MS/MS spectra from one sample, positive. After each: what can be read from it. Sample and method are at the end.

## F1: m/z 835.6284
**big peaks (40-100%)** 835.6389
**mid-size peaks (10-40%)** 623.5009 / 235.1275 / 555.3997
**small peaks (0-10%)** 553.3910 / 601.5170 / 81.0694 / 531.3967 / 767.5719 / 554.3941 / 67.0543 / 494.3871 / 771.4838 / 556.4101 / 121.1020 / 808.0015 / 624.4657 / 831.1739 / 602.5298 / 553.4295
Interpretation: By mass alone: 121.1020 C9H13+, 81.0694 C6H9+, 67.0543 C5H7+. Formula: undetermined. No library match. Observed at 12.3 min.

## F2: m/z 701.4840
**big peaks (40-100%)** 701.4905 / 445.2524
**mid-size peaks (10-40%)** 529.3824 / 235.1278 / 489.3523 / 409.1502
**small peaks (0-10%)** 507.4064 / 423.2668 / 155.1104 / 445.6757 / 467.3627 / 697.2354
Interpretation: Tentative formulas, best first: C37H70N2O8P+ (score 0.15, explains 79%). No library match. Observed at 12.2 min.

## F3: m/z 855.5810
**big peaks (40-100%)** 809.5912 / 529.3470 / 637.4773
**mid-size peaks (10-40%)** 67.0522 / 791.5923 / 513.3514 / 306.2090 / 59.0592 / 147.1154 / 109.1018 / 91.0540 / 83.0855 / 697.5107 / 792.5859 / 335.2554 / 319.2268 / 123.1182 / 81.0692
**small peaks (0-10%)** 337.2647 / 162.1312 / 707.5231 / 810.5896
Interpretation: By mass alone: 109.1018 C8H13+, 91.0540 C7H7+, 83.0855 C6H11+, 81.0692 C6H9+, 59.0592 C2H7N2+. Formula: undetermined. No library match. Observed at 12.1 min.

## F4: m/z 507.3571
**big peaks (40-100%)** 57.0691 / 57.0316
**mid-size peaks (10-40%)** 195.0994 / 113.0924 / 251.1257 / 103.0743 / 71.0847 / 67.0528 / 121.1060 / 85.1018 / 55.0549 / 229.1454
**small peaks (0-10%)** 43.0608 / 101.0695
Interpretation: By mass alone: 85.1018 C6H13+, 71.0847 C5H11+, 57.0691 C4H9+, 55.0549 C4H7+. Formula: undetermined. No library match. Observed at 11.2 min.

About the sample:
Species: Penicillium atrosanguineum
Mass spectrometer: 6545 Q-TOF LC/MS
Preparation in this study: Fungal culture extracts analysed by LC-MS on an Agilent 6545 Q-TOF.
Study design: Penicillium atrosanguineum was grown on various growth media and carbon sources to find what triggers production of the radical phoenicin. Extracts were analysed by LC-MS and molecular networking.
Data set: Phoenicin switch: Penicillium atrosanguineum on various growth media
